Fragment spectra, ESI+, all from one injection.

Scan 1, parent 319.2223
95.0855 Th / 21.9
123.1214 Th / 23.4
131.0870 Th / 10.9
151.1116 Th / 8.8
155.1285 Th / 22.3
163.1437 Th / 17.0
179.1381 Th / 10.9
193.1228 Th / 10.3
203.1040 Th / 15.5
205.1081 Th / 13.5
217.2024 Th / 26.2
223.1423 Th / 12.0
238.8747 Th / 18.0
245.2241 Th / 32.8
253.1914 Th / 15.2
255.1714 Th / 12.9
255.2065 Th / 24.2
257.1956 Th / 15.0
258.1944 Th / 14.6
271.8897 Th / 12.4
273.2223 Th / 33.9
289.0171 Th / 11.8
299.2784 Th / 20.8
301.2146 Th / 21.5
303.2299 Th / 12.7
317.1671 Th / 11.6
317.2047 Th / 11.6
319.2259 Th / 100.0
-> The ion is C20H31O3+. This scan alone may not settle the call. Retention time: 5.5 min.

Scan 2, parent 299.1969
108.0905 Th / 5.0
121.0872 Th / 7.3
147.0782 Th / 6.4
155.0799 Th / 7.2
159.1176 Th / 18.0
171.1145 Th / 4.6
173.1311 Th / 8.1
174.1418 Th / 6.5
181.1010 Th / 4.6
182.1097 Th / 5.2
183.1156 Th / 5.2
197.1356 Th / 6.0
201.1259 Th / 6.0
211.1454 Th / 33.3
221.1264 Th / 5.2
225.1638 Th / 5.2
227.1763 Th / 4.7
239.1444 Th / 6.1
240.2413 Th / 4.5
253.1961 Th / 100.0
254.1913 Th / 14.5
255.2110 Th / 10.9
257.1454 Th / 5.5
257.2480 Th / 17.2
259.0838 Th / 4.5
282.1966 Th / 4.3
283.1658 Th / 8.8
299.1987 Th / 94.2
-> Ion formula probably C20H27O2+. (p = 0.80). Retention time: 5.4 min.
Peaks: 159.1176 = C12H15+ (loss of C8H12O2); 173.1311 = C13H17+ (loss of C7H10O2); 181.1010 = C14H13+ (loss of C6H14O2); 183.1156 = C14H15+ (loss of C6H12O2); 201.1259 = C14H17O+ (loss of C6H10O); 211.1454 = C16H19+ (loss of C4H8O2); 225.1638 = C17H21+ (loss of C3H6O2); 239.1444 = C17H19O+ (loss of C3H8O); 253.1961 = C19H25+ (loss of CH2O2); 255.2110 = C19H27+ (loss of CO2); 283.1658 = C19H23O2+ (loss of CH4); 299.1987 = precursor

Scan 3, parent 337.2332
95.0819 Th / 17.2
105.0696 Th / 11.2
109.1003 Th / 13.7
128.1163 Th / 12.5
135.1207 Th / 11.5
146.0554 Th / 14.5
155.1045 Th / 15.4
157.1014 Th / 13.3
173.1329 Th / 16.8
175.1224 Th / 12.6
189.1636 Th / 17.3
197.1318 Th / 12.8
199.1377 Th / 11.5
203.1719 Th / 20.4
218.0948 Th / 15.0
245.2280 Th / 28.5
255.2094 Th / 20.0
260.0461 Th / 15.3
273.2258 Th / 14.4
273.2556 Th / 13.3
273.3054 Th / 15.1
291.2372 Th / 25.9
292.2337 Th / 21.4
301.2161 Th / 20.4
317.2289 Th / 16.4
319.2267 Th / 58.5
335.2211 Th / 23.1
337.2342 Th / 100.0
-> The ion is C20H33O4+. This scan alone may not settle the call. Retention time: 5.2 min.

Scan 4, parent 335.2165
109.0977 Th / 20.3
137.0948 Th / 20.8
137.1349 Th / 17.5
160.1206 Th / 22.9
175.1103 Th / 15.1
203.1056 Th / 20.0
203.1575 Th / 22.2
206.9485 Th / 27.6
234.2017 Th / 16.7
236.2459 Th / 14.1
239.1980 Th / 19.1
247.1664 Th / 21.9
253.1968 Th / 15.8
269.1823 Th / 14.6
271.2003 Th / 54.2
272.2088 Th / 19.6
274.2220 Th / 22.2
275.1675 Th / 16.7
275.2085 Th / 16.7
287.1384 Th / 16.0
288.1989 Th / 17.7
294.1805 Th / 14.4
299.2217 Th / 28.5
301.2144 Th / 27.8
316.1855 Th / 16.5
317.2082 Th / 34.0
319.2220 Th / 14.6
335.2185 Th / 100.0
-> Ion formula probably C20H29O4+. The selected precursor is its M+2 isotope peak. Retention time: 5.4 min.

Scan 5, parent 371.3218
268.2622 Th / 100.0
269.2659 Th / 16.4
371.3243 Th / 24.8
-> Ion formula probably C21H43N2O3+. (p = 0.73). Retention time: 5.2 min.
Peaks: 268.2622 = C17H34NO+ (loss of C4H9NO2); 371.3243 = precursor

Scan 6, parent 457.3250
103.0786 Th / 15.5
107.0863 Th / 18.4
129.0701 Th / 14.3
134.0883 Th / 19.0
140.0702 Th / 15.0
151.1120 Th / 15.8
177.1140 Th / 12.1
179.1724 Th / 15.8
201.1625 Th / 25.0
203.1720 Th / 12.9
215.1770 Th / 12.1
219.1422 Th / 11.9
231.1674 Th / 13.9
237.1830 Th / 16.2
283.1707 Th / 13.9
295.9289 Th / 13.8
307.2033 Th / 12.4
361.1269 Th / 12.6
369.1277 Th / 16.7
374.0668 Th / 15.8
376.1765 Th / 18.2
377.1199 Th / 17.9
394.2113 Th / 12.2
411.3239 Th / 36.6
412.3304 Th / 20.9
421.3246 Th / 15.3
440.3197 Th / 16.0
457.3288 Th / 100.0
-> Ion formula probably C29H45O4+. This scan alone may not settle the call. Some main peaks are unassigned, so the spectrum may be mixed. Retention time: 5.5 min.

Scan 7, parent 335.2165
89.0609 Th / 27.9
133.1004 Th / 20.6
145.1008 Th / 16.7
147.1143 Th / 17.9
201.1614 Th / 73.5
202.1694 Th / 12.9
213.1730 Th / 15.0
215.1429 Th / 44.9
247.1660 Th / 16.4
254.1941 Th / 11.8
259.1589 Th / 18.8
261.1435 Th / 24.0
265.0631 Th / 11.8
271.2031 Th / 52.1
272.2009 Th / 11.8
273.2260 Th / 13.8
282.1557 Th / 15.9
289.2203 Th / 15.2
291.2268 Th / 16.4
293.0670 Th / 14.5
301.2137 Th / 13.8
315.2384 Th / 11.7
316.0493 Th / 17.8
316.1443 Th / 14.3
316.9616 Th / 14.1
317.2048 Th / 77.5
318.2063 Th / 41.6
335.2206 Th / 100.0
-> Ion formula probably C15H31N2O6+. This ion alone may not settle the call. (p = 0.53). Retention time: 5.1 min.
Peaks: 89.0609 = C4H9O2+; 133.1004 = C10H13+; 145.1008 = C11H13+ (loss of C4H18N2O6); 147.1143 = C6H15N2O2+ (loss of C9H16O4); 201.1614 = C10H21N2O2+ (loss of C5H10O4); 247.1660 = C11H23N2O4+ (loss of C4H8O2); 261.1435 = C11H21N2O5+ (loss of C4H10O); 271.2031 = C14H27N2O3+ (loss of CH2O2 + H2O); 291.2268 = C14H31N2O4+ (loss of CO2); 317.2048 = C15H29N2O5+ (loss of H2O)

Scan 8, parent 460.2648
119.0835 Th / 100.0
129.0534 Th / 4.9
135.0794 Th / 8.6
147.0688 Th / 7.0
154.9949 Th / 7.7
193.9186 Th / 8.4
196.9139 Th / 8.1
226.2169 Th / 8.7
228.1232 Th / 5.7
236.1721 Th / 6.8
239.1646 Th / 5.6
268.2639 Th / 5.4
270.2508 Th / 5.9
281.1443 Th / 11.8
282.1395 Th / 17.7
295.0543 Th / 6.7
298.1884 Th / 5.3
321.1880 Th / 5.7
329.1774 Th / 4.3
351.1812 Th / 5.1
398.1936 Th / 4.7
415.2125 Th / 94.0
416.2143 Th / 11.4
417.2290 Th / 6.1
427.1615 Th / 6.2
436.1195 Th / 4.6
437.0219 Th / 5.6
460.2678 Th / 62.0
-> [M+Na]+ of C25H35N5O2; a weak lead is N=C(N)c1ccc(OCCCC2CCN(CCCOc3ccc(C(=N)N)cc3)CC2)cc1 or something close to it. (p = 0.58). Retention time: 5.2 min.
Structure candidates for C25H35N5O2 [M+Na]+, most likely first: N=C(N)c1ccc(OCCCC2CCN(CCCOc3ccc(C(=N)N)cc3)CC2)cc1: 0.45; none of these: 0.55
Peaks: 226.2169 = C14H28NO+; 236.1721 = C11H23N3NaO+; 321.1880 = C22H25O2+ (loss of C3H10N5Na); 415.2125 = C23H28N4NaO2+ (loss of C2H7N); 417.2290 = C23H30N4NaO2+ (loss of C2H5N); 460.2678 = precursor

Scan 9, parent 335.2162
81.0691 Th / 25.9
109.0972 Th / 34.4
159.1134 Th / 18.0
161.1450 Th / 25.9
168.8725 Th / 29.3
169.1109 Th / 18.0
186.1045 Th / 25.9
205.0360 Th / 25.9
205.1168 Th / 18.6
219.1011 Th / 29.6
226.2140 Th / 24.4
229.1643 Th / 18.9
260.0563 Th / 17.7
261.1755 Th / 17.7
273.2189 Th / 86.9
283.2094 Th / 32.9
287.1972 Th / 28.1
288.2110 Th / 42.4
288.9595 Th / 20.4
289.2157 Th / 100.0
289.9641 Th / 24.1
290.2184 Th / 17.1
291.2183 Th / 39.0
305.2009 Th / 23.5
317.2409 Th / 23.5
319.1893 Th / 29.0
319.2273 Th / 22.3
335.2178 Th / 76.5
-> Ion formula probably C20H29O4+. The selected precursor is its M+2 isotope peak. Retention time: 5.3 min.

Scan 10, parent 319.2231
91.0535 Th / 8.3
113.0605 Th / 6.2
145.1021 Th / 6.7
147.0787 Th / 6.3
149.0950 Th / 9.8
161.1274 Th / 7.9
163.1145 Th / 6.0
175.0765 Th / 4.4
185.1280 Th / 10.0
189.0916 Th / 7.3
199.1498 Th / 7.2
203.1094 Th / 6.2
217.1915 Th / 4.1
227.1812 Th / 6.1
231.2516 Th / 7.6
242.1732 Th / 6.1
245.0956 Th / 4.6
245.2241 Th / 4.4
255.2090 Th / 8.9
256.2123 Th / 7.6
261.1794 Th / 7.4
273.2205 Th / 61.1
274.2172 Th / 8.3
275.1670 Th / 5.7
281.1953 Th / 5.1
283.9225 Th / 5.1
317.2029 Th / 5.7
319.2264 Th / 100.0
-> C20H31O3+; most likely C20H30O3 as [M+H]+. No structure assigned. This scan alone may not settle the call. (p = 0.75). Retention time: 5.3 min.
Peaks: 91.0535 = C7H7+; 113.0605 = C6H9O2+; 145.1021 = C11H13+ (loss of C9H18O3); 147.0787 = C10H11O+ (loss of C10H20O2); 149.0950 = C10H13O+ (loss of C10H18O2); 175.0765 = C11H11O2+ (loss of C9H20O); 189.0916 = C12H13O2+ (loss of C8H18O); 199.1498 = C15H19+ (loss of C5H12O3); 227.1812 = C17H23+ (loss of C3H8O3); 245.2241 = C18H29+ (loss of C2H2O3); 255.2090 = C19H27+ (loss of CH2O2 + H2O); 273.2205 = C19H29O+ (loss of CH2O2); 275.1670 = C17H23O3+ (loss of C3H8); 319.2264 = precursor

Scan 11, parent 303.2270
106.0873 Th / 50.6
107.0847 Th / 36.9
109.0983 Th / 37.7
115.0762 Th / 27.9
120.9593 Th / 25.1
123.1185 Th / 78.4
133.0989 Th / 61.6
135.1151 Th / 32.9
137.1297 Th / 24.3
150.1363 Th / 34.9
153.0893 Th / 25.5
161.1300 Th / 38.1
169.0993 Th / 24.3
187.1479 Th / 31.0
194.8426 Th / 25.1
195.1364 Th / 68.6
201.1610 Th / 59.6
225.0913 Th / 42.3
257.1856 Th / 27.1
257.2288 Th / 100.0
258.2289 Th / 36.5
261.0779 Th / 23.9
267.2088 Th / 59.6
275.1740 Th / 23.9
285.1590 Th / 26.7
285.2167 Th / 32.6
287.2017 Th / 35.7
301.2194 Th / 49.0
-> Neutral losses: H2O to 285.2167, C2H6O to 257.1856. Small ions: 123.1185 C9H15+, 106.0873 C4H12NO2+. Retention time: 5.3 min.

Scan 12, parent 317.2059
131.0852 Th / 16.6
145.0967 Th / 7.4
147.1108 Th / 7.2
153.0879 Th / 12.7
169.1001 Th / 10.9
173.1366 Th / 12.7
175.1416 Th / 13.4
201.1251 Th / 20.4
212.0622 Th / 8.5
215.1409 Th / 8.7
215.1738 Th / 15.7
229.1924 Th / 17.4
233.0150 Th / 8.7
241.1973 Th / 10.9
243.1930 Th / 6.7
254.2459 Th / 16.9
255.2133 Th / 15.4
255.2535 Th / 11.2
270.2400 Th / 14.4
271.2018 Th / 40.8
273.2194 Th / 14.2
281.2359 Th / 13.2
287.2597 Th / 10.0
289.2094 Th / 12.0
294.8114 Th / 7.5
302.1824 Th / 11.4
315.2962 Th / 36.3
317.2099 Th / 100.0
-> Ion formula probably C15H29N2O5+. This scan alone may not settle the call. (p = 0.76). Retention time: 5.1 min.
Peaks: 131.0852 = C10H11+ (loss of C5H18N2O5); 145.0967 = C6H13N2O2+ (loss of C9H16O3); 147.1108 = C6H15N2O2+ (loss of C9H14O3); 153.0879 = C4H13N2O4+ (loss of C11H16O); 169.1001 = C13H13+ (loss of C2H16N2O5); 215.1409 = C10H19N2O3+ (loss of C5H10O2); 215.1738 = C11H23N2O2+ (loss of C4H6O3); 229.1924 = C12H25N2O2+ (loss of C3H4O3); 243.1930 = C14H27O3+ (loss of CH2N2O2); 271.2018 = C14H27N2O3+ (loss of CH2O2); 273.2194 = C14H29N2O3+ (loss of CO2); 289.2094 = C14H29N2O4+ (loss of CO); 317.2099 = precursor

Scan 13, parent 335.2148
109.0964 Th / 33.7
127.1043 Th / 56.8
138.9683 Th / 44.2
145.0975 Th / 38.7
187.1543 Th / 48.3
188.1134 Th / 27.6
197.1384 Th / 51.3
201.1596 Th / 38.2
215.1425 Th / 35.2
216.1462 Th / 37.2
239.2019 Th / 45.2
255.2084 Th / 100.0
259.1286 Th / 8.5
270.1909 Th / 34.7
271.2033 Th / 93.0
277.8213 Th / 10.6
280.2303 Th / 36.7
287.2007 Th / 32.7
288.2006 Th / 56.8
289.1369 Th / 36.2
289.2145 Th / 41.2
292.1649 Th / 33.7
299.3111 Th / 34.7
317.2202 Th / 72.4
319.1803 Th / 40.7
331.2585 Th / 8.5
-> Ion formula probably C20H29O4+. The selected precursor is its M+2 isotope peak. Retention time: 5.5 min.

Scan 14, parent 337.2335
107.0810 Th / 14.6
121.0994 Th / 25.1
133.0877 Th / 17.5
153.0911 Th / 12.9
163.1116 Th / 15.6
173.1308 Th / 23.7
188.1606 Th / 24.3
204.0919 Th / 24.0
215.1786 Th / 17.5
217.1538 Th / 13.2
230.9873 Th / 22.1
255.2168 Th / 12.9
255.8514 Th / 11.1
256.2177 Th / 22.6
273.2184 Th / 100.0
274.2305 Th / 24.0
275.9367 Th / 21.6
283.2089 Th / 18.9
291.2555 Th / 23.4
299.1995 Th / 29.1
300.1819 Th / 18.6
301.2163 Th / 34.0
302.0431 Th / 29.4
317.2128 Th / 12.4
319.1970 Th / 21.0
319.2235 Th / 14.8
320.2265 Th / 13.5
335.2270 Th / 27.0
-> The ion is C20H33O4+. This scan alone may not settle the call. Retention time: 5.1 min.

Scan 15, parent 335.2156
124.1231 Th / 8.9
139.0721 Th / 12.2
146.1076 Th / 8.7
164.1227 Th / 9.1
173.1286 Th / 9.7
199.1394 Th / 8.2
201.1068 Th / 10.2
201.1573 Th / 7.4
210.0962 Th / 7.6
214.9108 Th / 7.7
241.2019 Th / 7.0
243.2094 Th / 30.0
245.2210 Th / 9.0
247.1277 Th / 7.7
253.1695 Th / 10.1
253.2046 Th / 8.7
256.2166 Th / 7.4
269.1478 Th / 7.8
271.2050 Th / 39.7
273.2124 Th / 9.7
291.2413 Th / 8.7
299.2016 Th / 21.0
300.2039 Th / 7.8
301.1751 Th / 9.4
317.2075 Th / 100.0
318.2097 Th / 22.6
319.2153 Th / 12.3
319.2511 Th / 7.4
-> Ion formula probably C20H29O4+. The selected precursor is its M+2 isotope peak. Retention time: 5.1 min.

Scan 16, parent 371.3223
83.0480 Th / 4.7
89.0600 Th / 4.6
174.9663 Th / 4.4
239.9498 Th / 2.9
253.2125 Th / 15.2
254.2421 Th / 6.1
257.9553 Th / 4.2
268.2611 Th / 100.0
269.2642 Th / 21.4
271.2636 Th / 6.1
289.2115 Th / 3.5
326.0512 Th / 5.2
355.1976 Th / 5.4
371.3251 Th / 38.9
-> Ion formula probably C21H43N2O3+. This scan alone may not settle the call. (p = 0.72). Retention time: 5.3 min.
Peaks: 83.0480 = C5H7O+; 268.2611 = C17H34NO+ (loss of C4H9NO2); 271.2636 = C17H35O2+ (loss of C4H8N2O); 371.3251 = precursor

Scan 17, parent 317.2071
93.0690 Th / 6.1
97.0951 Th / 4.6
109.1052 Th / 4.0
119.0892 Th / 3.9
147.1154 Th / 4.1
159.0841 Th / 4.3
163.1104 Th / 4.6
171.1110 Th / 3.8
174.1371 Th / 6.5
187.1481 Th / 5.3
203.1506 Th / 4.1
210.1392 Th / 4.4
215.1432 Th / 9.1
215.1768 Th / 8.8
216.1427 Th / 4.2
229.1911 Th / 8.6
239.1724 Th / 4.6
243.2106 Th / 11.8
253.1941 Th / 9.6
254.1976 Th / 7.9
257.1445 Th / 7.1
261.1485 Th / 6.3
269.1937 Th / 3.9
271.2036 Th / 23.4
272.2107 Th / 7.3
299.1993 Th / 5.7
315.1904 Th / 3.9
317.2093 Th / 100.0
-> C20H29O3+; most likely C20H28O3 as [M+H]+. No structure assigned. This scan alone may not settle the call. (p = 0.78). Retention time: 5.1 min.
Structure candidates for C20H28O3 [M+H]+, most likely first: 7-oxo-13-epi-pimara-8,15-dien-18-oic acid, C=CC1(C)CCC2=C(C1)C(=O)CC1C(C)(C(=O)O)CCCC21C: 0.12; none of these: 0.88
Peaks: 93.0690 = C7H9+; 147.1154 = C11H15+ (loss of C9H14O3); 163.1104 = C11H15O+ (loss of C9H14O2); 187.1481 = C14H19+ (loss of C6H10O3); 215.1432 = C15H19O+ (loss of C5H10O2); 215.1768 = C16H23+ (loss of C4H6O3); 243.2106 = C18H27+ (loss of C2H2O3); 253.1941 = C19H25+ (loss of CH2O2 + H2O); 261.1485 = C16H21O3+ (loss of C4H8); 271.2036 = C19H27O+ (loss of CH2O2); 299.1993 = C20H27O2+ (loss of H2O); 317.2093 = precursor

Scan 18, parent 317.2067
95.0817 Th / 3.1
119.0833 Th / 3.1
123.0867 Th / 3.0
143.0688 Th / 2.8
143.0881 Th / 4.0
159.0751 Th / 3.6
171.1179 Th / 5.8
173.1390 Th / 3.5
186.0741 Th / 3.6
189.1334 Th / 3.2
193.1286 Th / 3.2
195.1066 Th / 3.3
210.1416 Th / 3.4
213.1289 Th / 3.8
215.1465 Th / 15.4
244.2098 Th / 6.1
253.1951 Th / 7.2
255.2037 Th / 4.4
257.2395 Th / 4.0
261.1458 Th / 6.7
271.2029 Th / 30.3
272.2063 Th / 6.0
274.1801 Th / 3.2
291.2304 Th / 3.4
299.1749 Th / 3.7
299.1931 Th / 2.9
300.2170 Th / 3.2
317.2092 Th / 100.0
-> The ion is C20H29O3+. This scan alone may not settle the call. Retention time: 5.0 min.

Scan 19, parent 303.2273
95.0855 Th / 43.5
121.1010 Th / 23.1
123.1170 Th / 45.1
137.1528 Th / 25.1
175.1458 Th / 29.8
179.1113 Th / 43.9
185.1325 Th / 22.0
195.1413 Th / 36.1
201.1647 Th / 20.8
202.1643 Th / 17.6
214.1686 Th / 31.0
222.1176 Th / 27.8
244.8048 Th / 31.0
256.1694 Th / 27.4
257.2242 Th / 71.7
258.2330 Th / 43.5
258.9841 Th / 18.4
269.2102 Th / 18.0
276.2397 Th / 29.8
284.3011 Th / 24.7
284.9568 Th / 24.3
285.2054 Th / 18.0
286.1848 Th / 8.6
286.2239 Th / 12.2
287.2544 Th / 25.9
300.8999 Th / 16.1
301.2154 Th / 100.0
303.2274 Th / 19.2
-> Neutral losses: CH2O2 to 257.2242. Formula candidates: C15H31N2O4+ (49% of fragment height). Retention time: 5.3 min.

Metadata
Instrument: maXis
Study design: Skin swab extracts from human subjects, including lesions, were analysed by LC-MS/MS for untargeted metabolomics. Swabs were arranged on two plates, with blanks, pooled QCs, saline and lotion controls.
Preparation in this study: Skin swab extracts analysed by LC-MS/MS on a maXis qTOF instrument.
Sample metadata: run type: pooled QC
Data set: skin swabs
Keywords: skin swabs, lesions
